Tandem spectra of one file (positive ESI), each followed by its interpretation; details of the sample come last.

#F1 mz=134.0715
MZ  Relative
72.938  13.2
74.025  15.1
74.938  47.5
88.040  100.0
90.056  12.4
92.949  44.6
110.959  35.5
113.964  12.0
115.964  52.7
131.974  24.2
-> Tentative composition C7H8N3+. This spectrum alone may not be enough to confirm it. Some main peaks are unassigned, so the spectrum may be mixed. It comes off at 0.2 min.

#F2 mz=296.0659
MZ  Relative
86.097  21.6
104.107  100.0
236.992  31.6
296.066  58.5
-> Precursor loses C3H9N to 236.992. Likely Glycero-3-phosphocholine, C[N+](C)(C)CCOP(=O)([O-])OCC(O)CO (C8H20NO6P, [M+K]+). Class: Glycerophospholipids. Estimated probability 0.87. It comes off at 0.2 min.
Candidates for C8H20NO6P [M+K]+, with the chance of each: Glycero-3-phosphocholine, C[N+](C)(C)CCOP(=O)([O-])OCC(O)CO 87%; other 13%

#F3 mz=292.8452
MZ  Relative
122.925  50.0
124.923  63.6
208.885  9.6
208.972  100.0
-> Likely inorganic or metal-containing ion. Estimated probability 0.80. It comes off at 0.2 min.

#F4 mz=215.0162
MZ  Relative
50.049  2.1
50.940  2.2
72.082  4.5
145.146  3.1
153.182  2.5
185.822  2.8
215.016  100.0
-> Ion formula C6H8NaO7+; adduct and structure open. This ion alone may not settle the call. It comes off at 0.3 min.

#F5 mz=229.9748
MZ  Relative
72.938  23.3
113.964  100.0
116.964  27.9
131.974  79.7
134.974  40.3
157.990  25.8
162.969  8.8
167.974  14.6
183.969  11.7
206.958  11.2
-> Likely inorganic or metal-containing ion. Estimated probability 0.80. It comes off at 0.3 min.

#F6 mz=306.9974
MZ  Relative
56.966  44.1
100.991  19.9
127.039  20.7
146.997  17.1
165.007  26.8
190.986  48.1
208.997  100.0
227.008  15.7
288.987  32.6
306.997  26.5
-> Reads as calcium adduct ion (CaC8H11O10+). Estimated probability 0.92. It comes off at 0.3 min.

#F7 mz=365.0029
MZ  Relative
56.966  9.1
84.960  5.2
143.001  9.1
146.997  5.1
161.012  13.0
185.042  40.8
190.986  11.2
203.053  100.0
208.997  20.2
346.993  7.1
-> Reads as calcium adduct ion (CaC17H11NO4S+). Estimated probability 0.52. It comes off at 0.3 min.

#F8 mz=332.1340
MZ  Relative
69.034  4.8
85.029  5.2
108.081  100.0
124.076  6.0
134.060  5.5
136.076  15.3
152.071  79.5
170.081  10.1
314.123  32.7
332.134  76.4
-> Precursor loses H2O to 314.123, C6H10O5 to 170.081, C6H12O6 to 152.071. [M+H]+ of C14H21NO8; a weak lead is Pyridoxine + O-Hex, Cc1ncc(COC2OC(CO)C(O)C(O)C2O)c(CO)c1O or something close to it. Class: Pyridines and derivatives. Estimated probability 0.68. It comes off at 0.3 min.
Candidates for C14H21NO8 [M+H]+, with the chance of each: Pyridoxine + O-Hex, Cc1ncc(COC2OC(CO)C(O)C(O)C2O)c(CO)c1O 24%; Cc1ncc(COCC2OC(O)C(O)C(O)C2O)c(CO)c1O 6%; Cc1ncc(COC2(CO)OC(CO)C(O)C2O)c(CO)c1O 4%; other 66%

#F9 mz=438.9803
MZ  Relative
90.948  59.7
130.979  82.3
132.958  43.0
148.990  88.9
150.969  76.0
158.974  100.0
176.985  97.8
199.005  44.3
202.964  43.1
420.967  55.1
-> Likely inorganic or metal-containing ion. Estimated probability 0.80. It comes off at 0.3 min.

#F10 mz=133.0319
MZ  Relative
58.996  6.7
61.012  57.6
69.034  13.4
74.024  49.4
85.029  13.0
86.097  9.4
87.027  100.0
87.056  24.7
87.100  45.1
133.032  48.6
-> Precursor loses CH2O2 to 87.027, CH4S to 85.029. Ion formula C5H9O2S+; adduct and structure open. This scan alone may not settle the call. Estimated probability 0.96. It comes off at 0.3 min.

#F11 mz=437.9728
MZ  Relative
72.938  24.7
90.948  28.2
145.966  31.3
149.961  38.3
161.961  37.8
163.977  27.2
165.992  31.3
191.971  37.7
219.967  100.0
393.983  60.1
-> Likely inorganic or metal-containing ion. Estimated probability 0.80. It comes off at 0.3 min.

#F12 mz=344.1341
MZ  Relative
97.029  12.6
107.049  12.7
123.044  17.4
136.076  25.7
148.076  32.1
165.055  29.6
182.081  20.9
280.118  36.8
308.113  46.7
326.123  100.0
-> Precursor loses H2O to 326.123, 2 H2O to 308.113, CH2O2 + H2O to 280.118, C6H10O5 to 182.081. Likely N-Fructosyl tyrosine, O=C(O)C(Cc1ccc(O)cc1)NCC1(O)OC(CO)C(O)C1O or a close isomer (C15H21NO8, [M+H]+). Class: Carboxylic acids and derivatives. Estimated probability 0.83. It comes off at 0.3 min.
Candidates for C15H21NO8 [M+H]+, with the chance of each: N-(1-deoxy-fructopyranos-1-yl)-tyrosine betaine, O=C(O)C(Cc1ccc(O)cc1)NCC1(O)OCC(O)C(O)C1O 18%; N-Fructosyl tyrosine, O=C(O)C(Cc1ccc(O)cc1)NCC1(O)OC(CO)C(O)C1O 17%; O=C(O)C(Cc1ccc(O)cc1)NCC(=O)C(O)C(O)C(O)CO 3%; other 62%

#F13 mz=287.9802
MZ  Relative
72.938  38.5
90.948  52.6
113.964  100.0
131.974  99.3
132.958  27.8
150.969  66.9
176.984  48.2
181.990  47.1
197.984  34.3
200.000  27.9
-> Likely inorganic or metal-containing ion. Estimated probability 0.80. It comes off at 0.3 min.

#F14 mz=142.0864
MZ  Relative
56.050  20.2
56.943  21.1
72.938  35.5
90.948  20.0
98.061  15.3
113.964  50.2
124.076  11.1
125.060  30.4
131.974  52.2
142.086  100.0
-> Precursor loses NH3 to 125.060, H2O to 124.076. Ion formula C7H12NO2+; adduct and structure open. Possibly formed in the source. It comes off at 0.4 min.

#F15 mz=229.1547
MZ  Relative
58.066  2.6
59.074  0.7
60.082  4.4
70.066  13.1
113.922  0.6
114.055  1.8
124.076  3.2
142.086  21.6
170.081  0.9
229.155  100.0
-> Likely Tmap, CC(C(=O)N1CCCC1C(=O)[O-])[N+](C)(C)C (C11H21N2O3, [M]+). Class: Carboxylic acids and derivatives. Estimated probability 0.71. It comes off at 0.4 min.
Candidates for C11H20N2O3 [M]+, with the chance of each: Tmap, CC(C(=O)N1CCCC1C(=O)[O-])[N+](C)(C)C 71%; other 29%

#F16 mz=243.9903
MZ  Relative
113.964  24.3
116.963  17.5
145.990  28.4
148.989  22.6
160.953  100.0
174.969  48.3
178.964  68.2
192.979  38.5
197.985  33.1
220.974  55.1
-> Likely inorganic or metal-containing ion. Estimated probability 0.80. It comes off at 0.4 min.

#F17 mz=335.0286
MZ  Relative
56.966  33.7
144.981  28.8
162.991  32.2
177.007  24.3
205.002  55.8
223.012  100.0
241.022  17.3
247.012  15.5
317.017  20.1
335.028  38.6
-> Likely metal adduct ion. Estimated probability 0.90. It comes off at 0.4 min.

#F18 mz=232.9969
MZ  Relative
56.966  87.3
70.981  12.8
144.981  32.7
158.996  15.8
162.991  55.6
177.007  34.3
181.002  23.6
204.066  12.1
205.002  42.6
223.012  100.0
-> Reads as calcium adduct ion (CaC6H9O7+). Estimated probability 0.96. It comes off at 0.4 min.

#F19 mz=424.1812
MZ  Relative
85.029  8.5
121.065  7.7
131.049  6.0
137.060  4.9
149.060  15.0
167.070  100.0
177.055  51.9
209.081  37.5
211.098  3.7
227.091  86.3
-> [M+NH4]+ of C17H26O11; a weak lead is COc1cc(C(O)C(CO)OC2OC(CO)C(O)C(O)C2O)cc(OC)c1O or something close to it. Estimated probability 0.51. It comes off at 0.4 min.
Candidates for C17H26O11 [M+NH4]+, with the chance of each: COc1cc(C(O)C(O)CO)cc(OC)c1OC1OC(CO)C(O)C(O)C1O 15%; COc1cc(C(O)C(CO)OC2OC(CO)C(O)C(O)C2O)cc(OC)c1O 13%; COc1cc(C(OC2OC(CO)C(O)C(O)C2O)C(O)CO)cc(OC)c1O 12%; COc1cc(C(O)C(O)COC2OC(CO)C(O)C(O)C2O)cc(OC)c1O 3%; other 57%

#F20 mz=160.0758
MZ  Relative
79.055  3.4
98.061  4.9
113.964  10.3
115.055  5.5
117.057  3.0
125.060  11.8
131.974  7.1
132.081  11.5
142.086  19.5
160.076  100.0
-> Precursor loses CO to 132.081, CH3NO to 115.055. Ion formula C10H10NO+; adduct and structure open. This scan alone may not settle the call. It comes off at 0.4 min.

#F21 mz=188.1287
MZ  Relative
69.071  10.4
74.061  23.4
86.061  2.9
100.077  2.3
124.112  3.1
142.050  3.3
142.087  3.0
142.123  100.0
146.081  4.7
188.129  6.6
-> Precursor loses CH2O2 to 142.123. Likely 4-methyl-2-(2-oxopropylamino)pentanoic acid, CC(=O)CNC(CC(C)C)C(=O)O or a close isomer (C9H17NO3, [M+H]+). Class: Carboxylic acids and derivatives. Estimated probability 0.73. It comes off at 0.4 min.
Candidates for C9H17NO3 [M+H]+, with the chance of each: 4-methyl-2-(2-oxopropylamino)pentanoic acid, CC(=O)CNC(CC(C)C)C(=O)O 73%; CC(C)CC(NC(C)C=O)C(=O)O 6%; other 21%

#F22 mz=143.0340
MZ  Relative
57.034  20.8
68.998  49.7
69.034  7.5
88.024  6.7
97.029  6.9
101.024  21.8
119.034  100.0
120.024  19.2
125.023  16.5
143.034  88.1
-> Precursor loses H2O to 125.023, C2H2O to 101.024, C3H2O3 to 57.034. Ion formula C6H7O4+; adduct and structure open. It comes off at 0.5 min.

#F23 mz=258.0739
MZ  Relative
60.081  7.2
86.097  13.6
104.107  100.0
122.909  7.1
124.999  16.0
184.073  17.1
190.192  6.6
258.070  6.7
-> Precursor loses C2H2O3 to 184.073. Ion formula C12H13NNaO4+; adduct and structure open. This ion alone may not settle the call. Some main peaks are unassigned, so the spectrum may be mixed. It comes off at 0.5 min.

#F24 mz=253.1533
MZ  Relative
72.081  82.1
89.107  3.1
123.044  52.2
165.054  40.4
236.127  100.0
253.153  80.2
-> Precursor loses NH3 to 236.127. By mass alone: 72.081 C4H10N+. Formula candidates: C11H22N2NaO3+, score 0.09. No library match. It comes off at 0.5 min.

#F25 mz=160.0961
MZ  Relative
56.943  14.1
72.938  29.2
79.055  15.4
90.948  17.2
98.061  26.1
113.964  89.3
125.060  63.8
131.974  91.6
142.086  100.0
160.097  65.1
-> Precursor loses H2O to 142.086, H2O + NH3 to 125.060. Tentative composition C7H14NO3+. It comes off at 0.5 min.

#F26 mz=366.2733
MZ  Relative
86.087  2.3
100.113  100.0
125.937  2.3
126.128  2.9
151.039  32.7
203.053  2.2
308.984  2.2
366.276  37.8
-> Likely formula C20H35N3O3 ([M+H]+, ion C20H36N3O3+). Estimated probability 0.76. It comes off at 0.5 min.
Candidates for C20H35N3O3 [M+H]+, with the chance of each: COc1cc(C(=O)N(CCCCN(C)C)CCCCN(C)C)ccc1O (in silico) 20%; other 80%

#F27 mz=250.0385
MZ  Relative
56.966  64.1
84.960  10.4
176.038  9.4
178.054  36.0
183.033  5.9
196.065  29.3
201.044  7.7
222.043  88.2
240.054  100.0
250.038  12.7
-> Reads as calcium adduct ion (CaC10H12NO4+). Estimated probability 0.94. It comes off at 0.5 min.

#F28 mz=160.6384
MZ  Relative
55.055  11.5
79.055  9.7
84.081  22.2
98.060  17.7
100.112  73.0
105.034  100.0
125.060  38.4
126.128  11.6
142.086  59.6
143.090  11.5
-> No formula scored well. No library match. It comes off at 0.6 min.

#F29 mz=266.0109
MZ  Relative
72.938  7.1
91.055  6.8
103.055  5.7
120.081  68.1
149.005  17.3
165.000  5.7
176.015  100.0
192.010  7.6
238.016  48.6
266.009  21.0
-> Reads as iron adduct ion (FeC10H12NO4+). Estimated probability 0.74. It comes off at 0.6 min.

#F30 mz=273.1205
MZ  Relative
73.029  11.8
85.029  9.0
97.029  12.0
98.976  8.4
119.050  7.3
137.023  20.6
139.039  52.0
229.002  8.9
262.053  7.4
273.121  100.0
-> Likely formula C13H18N2O3 ([M+Na]+, ion C13H18N2NaO3+). This scan alone may not settle the call. Estimated probability 0.73. It comes off at 0.6 min.

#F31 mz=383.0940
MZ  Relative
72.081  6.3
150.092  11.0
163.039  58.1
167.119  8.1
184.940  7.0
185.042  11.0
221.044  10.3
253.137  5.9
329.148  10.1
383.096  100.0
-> Likely COc1cc(C(=O)OC2OC(CO)C(O)C(O)C2O)cc(O)c1OC or a close isomer (C15H20O10, [M+Na]+). Estimated probability 0.73. It comes off at 0.7 min.

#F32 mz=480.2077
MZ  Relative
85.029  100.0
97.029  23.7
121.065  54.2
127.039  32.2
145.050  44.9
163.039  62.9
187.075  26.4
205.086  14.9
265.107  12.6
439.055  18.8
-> [M+NH4]+ of C20H30O12; a weak lead is OCC1OC(OCCc2ccc(OC3OC(CO)C(O)C(O)C3O)cc2)C(O)C(O)C1O or something close to it. Estimated probability 0.52. It comes off at 0.7 min.

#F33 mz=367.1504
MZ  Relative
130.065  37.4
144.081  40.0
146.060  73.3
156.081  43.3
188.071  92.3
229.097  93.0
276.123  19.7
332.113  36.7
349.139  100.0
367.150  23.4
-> Precursor loses H2O to 349.139, H2O + NH3 to 332.113. Likely 1-beta-D-Glucopyranosyl-L-tryptophan, NC(Cc1cn(C2OC(CO)C(O)C(O)C2O)c2ccccc12)C(=O)O or a close isomer (C17H22N2O7, [M+H]+). Estimated probability 0.86. It comes off at 0.7 min.
Candidates for C17H22N2O7 [M+H]+, with the chance of each: Tryptophan 2-C-mannoside, NC(Cc1c(C2OC(CO)C(O)C(O)C2O)[nH]c2ccccc12)C(=O)O 30%; 1-beta-D-Glucopyranosyl-L-tryptophan, NC(Cc1cn(C2OC(CO)C(O)C(O)C2O)c2ccccc12)C(=O)O 22%; O=C(O)C1Cc2c([nH]c3ccccc23)C(C(O)C(O)C(O)C(O)CO)N1 3%; other 45%

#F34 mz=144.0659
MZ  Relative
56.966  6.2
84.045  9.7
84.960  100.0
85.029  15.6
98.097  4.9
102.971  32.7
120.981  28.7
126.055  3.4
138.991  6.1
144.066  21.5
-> Tentative composition C6H10NO3+. This scan alone may not settle the call. Some main peaks are unassigned, so the spectrum may be mixed. It comes off at 0.7 min.

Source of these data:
Species: Solanum tuberosum
Instrument: Orbitrap
Study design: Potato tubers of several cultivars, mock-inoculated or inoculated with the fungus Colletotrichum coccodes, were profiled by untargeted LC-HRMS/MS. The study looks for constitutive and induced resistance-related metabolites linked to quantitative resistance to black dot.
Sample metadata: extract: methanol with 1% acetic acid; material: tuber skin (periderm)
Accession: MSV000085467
